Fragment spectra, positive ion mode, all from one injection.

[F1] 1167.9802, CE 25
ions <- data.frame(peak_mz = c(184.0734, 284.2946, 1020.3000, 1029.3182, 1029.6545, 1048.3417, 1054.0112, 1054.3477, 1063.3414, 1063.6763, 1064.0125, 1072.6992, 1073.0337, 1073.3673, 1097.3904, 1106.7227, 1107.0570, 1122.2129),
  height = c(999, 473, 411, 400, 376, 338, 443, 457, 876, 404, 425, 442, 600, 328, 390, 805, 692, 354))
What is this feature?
No confident match or formula.

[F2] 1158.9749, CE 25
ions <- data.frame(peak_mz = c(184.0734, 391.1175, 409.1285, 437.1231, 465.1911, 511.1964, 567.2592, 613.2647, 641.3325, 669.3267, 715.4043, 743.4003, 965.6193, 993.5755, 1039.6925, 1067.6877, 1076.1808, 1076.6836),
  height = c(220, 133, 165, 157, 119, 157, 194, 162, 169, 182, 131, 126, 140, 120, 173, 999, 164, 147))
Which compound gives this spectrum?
No annotation.

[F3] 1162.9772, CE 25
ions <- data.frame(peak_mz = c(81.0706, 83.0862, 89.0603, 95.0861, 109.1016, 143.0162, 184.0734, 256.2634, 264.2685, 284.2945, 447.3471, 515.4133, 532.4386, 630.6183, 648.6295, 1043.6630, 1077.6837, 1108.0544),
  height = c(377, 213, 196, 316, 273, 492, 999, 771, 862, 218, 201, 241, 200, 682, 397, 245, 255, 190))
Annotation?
Small ions: 109.1016 C8H13+, 95.0861 C7H11+, 89.0603 C4H9O2+, 83.0862 C6H11+, 81.0706 C6H9+. Possible markers: 89.0603 (polyethylene glycol unit).

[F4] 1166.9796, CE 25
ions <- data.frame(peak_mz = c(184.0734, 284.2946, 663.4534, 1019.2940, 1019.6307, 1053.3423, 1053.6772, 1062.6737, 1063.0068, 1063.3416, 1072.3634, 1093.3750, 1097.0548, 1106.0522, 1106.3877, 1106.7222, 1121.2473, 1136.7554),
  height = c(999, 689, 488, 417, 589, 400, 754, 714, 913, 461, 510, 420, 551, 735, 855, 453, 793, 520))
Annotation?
Unassigned.

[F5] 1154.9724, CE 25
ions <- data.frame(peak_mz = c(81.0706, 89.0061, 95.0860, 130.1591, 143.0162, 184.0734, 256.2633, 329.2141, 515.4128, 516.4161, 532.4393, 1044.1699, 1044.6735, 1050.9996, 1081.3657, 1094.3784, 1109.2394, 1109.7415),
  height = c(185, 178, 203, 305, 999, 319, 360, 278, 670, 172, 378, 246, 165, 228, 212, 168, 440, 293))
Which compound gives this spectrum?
Small ions: 95.0860 C7H11+, 81.0706 C6H9+.

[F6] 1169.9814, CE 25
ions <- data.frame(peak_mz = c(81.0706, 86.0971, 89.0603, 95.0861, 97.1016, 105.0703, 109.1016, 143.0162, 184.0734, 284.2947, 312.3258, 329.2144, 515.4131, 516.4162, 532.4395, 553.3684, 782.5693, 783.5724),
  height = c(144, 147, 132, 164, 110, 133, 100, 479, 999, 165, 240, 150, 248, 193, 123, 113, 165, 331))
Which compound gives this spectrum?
Small ions: 105.0703 C8H9+, 95.0861 C7H11+, 89.0603 C4H9O2+, 86.0971 C5H12N+, 81.0706 C6H9+.

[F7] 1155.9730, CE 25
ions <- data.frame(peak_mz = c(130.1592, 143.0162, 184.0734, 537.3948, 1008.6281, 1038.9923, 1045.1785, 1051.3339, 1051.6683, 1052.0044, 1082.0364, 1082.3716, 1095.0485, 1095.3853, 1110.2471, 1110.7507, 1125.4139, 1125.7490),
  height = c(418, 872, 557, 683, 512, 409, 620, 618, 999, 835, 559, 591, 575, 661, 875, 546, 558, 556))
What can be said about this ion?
Unassigned.

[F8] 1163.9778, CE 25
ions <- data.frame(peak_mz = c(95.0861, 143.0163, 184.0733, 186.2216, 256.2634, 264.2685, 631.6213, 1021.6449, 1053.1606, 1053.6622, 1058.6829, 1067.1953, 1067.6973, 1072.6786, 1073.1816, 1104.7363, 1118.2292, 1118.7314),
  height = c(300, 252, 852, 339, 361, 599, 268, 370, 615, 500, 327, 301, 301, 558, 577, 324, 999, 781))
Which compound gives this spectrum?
Small ions: 95.0861 C7H11+.

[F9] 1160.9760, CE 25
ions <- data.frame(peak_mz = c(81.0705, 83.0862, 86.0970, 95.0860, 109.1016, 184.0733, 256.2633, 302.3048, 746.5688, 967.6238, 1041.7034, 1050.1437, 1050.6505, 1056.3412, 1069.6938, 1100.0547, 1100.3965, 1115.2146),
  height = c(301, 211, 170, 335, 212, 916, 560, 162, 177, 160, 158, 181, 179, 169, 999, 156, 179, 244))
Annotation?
Small ions: 109.1016 C8H13+, 95.0860 C7H11+, 86.0970 C5H12N+, 83.0862 C6H11+, 81.0705 C6H9+.

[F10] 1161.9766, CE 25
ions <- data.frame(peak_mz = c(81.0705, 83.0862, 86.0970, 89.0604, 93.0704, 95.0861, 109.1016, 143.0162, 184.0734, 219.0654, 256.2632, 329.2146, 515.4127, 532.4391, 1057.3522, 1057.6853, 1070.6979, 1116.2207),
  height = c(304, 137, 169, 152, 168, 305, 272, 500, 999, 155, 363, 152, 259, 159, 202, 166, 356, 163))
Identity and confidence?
Small ions: 109.1016 C8H13+, 95.0861 C7H11+, 93.0704 C7H9+, 86.0970 C5H12N+, 81.0705 C6H9+.

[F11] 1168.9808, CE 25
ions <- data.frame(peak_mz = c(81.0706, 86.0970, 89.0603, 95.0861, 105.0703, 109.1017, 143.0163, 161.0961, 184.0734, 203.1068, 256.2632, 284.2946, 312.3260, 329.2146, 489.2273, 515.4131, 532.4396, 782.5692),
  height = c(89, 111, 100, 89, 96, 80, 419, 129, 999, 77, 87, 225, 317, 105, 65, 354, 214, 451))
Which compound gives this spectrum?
Small ions: 105.0703 C8H9+, 95.0861 C7H11+, 89.0603 C4H9O2+, 86.0970 C5H12N+, 81.0706 C6H9+.

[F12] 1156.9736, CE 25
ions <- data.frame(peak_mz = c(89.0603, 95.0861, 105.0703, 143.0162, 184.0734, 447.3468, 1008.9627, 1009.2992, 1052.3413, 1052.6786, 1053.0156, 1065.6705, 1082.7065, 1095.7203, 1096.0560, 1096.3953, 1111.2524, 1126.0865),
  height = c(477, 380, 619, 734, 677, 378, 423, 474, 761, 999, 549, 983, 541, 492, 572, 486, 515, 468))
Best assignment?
Small ions: 105.0703 C8H9+, 95.0861 C7H11+, 89.0603 C4H9O2+. Possible markers: 89.0603 (polyethylene glycol unit).

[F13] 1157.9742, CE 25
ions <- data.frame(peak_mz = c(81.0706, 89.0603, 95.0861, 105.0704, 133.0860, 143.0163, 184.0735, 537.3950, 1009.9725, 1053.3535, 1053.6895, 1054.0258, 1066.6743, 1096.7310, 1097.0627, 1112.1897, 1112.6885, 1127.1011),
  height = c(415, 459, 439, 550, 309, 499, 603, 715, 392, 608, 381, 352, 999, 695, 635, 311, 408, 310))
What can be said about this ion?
Small ions: 105.0704 C8H9+, 95.0861 C7H11+, 89.0603 C4H9O2+, 81.0706 C6H9+. Possible markers: 89.0603 (polyethylene glycol unit).

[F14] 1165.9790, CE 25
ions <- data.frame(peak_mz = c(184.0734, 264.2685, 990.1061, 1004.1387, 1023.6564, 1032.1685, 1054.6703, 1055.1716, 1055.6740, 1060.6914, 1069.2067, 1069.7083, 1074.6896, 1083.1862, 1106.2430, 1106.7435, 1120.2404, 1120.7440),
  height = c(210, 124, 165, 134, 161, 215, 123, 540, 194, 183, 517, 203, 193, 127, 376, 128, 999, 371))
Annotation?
No confident match or formula.

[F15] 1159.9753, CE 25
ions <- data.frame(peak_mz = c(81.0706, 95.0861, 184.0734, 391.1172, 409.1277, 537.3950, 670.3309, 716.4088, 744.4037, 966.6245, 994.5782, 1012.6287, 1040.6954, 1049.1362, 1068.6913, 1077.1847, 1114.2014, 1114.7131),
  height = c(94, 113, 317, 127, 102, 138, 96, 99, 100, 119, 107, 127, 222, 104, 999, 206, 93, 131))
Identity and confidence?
Small ions: 95.0861 C7H11+, 81.0706 C6H9+.

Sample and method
Organism: Mus musculus
Mass spectrometer: Thermo Q Exactive Plus Orbitrap
Material: liver
Treatment: 50 nm polystyrene nanoplastic
Time: 12 weeks
Dose: 100 mg/kg body weight weekly
Sample metadata: condition: 50 nm; sample source: Liver
Project: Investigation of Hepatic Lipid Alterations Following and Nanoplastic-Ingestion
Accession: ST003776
